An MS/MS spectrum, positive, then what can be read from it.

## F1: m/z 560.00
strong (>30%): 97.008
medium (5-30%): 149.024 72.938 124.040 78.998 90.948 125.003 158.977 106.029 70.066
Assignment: Likely inorganic or metal-containing ion. A better scan would help confirm this. Confidence 0.78. Eluted at 21.3 min.

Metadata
Acquired on: Q Exactive
Sample metadata: material: sewage sludge
Project: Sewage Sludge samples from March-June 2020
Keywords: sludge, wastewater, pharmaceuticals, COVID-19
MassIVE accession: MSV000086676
